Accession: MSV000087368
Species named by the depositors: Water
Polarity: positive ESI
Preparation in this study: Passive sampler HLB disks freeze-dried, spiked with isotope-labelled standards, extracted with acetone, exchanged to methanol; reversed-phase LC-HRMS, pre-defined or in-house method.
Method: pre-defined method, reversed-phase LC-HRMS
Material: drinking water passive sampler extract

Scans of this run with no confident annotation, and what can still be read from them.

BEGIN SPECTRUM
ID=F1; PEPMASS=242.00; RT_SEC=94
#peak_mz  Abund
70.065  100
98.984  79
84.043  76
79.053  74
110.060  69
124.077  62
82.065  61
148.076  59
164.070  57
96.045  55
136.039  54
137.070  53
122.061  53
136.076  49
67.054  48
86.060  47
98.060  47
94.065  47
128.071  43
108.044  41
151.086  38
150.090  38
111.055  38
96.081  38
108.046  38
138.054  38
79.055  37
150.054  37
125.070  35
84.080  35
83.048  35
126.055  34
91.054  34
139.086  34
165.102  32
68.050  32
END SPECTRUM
Reads as inorganic or metal-containing ion. This scan alone may not settle the call.

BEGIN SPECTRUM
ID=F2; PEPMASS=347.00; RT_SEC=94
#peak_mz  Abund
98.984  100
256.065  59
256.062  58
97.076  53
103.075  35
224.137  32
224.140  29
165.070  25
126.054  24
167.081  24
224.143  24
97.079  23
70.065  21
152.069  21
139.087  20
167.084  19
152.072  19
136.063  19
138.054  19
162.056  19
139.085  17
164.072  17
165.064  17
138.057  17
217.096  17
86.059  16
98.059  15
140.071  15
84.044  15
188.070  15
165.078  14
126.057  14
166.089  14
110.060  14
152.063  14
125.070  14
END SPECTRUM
Low-mass fragments fit 140.071 C7H10NO2+, 139.087 C7H11N2O+, 110.060 C6H8NO+, 97.076 C5H9N2+, 84.044 C4H6NO+, 70.065 C4H8N+.

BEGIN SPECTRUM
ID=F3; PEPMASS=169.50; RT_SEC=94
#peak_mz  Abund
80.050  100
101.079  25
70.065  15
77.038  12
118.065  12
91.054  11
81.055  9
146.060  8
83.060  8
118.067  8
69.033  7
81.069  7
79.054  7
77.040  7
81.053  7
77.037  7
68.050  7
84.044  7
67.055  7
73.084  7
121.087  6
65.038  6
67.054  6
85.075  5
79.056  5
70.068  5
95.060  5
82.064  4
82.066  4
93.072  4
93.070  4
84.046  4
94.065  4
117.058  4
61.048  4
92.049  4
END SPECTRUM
Not annotated.

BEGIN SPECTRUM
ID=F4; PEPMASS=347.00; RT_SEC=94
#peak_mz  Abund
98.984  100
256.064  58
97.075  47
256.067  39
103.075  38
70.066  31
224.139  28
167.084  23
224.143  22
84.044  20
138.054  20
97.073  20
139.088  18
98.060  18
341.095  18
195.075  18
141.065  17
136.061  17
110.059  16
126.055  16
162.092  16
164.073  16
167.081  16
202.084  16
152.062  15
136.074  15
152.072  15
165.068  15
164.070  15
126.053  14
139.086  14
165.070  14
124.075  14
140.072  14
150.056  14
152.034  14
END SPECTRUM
Low-mass fragments fit 126.055 C6H8NO2+, 124.075 C7H10NO+, 98.060 C5H8NO+, 84.044 C4H6NO+, 70.066 C4H8N+.

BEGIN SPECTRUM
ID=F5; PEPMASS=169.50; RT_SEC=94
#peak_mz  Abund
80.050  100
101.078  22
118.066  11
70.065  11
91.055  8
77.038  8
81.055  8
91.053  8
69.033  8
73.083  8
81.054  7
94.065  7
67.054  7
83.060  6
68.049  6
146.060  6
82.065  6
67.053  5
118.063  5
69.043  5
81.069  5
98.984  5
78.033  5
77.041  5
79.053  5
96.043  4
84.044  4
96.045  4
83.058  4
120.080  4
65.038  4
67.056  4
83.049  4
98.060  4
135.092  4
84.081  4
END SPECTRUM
Unknown.

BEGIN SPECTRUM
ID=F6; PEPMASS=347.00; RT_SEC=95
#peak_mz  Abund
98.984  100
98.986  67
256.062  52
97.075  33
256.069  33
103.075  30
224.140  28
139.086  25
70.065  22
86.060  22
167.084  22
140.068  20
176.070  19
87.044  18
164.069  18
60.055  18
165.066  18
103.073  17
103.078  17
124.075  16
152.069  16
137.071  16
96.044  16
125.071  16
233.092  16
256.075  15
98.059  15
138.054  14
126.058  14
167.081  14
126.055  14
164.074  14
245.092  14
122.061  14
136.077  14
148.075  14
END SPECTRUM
Low-mass fragments fit 137.071 C7H9N2O+, 126.055 C6H8NO2+, 125.071 C6H9N2O+, 124.075 C7H10NO+, 122.061 C7H8NO+, 96.044 C5H6NO+, 87.044 C4H7O2+, 86.060 C4H8NO+.

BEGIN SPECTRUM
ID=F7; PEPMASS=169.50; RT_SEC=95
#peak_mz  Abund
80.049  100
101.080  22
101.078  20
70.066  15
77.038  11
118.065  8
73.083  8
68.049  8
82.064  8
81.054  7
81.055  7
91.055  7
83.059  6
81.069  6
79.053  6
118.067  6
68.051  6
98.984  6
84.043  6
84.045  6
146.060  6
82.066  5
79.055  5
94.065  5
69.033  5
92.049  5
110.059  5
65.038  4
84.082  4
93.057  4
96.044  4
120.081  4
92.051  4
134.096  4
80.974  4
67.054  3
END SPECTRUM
Not annotated.

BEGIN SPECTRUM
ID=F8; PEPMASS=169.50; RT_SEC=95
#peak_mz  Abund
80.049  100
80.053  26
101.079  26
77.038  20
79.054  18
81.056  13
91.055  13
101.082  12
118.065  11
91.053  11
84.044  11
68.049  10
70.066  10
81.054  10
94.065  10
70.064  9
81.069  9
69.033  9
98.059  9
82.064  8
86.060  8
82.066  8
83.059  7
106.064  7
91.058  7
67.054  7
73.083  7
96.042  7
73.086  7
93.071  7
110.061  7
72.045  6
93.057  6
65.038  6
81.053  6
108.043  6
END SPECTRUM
Unknown.

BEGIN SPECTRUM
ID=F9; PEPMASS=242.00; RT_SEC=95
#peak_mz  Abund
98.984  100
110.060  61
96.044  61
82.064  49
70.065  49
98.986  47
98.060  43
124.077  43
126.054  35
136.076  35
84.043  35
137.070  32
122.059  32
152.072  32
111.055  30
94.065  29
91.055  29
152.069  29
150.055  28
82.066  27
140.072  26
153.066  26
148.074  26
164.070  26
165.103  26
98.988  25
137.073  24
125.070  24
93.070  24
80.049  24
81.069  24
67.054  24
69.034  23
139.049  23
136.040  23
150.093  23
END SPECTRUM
Reads as inorganic or metal-containing ion. This scan alone may not settle the call.

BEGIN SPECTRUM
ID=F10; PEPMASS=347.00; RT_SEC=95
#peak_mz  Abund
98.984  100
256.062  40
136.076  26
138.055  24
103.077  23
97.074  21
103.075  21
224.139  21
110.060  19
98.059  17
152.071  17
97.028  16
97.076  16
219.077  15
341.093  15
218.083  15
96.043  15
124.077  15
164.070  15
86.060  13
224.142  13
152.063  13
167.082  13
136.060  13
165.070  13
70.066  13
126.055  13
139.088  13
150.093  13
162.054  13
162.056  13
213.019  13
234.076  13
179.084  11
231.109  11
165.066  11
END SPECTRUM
Low-mass fragments fit 138.055 C7H8NO2+, 136.076 C8H10NO+, 126.055 C6H8NO2+, 110.060 C6H8NO+, 97.076 C5H9N2+, 86.060 C4H8NO+, 70.066 C4H8N+.

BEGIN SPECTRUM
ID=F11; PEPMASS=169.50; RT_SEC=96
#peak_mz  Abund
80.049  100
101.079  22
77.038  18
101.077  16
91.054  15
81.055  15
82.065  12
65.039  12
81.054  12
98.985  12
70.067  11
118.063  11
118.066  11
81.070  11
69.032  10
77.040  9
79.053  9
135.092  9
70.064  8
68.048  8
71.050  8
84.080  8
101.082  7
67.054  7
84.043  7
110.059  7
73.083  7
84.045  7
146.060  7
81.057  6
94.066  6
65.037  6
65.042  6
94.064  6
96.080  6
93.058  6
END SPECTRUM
No annotation.

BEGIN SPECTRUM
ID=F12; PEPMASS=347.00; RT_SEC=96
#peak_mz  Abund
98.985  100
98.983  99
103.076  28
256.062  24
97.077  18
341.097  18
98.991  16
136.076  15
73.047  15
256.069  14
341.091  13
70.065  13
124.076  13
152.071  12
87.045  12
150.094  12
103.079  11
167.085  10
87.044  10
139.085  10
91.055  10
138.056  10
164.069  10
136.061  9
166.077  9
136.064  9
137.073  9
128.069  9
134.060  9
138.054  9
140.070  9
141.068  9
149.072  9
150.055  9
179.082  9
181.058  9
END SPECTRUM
Low-mass fragments fit 136.076 C8H10NO+, 136.061 C5H6N5+, 134.060 C8H8NO+, 124.076 C7H10NO+.

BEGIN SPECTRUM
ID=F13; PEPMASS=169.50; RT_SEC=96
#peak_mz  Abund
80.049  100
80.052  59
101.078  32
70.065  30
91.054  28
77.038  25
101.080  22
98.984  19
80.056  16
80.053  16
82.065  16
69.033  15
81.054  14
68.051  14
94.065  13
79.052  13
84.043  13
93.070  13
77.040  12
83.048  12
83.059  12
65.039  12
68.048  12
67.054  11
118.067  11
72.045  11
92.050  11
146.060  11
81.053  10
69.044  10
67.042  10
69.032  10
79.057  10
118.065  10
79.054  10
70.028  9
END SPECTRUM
Not annotated.

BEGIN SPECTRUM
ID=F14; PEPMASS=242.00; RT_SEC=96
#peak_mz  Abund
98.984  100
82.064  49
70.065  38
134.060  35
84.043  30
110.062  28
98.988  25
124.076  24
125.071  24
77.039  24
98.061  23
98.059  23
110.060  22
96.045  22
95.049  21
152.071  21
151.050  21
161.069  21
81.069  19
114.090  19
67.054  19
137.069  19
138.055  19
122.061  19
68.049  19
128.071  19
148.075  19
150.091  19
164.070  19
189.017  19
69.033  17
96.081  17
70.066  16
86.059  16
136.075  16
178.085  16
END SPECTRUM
No confident match or formula.

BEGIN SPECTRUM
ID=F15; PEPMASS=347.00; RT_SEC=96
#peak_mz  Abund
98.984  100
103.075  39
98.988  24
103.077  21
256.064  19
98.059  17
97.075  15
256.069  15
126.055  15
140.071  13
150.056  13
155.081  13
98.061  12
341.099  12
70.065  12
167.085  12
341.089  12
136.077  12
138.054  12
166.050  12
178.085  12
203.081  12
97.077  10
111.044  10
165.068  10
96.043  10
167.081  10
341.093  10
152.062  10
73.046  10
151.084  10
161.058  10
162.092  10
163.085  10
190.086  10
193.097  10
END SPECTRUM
Low-mass fragments fit 140.071 C7H10NO2+, 126.055 C6H8NO2+, 111.044 C6H7O2+.

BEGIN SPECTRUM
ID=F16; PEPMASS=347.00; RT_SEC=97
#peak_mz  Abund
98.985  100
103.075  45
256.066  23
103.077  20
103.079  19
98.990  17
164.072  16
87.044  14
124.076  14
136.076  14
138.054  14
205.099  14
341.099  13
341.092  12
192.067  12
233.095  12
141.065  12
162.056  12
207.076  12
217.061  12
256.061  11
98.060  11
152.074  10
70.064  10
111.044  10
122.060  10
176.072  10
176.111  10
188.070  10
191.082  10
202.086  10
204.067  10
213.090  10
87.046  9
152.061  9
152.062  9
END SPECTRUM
Low-mass fragments fit 136.076 C8H10NO+, 124.076 C7H10NO+, 111.044 C6H7O2+, 103.075 C5H11O2+, 98.060 C5H8NO+.
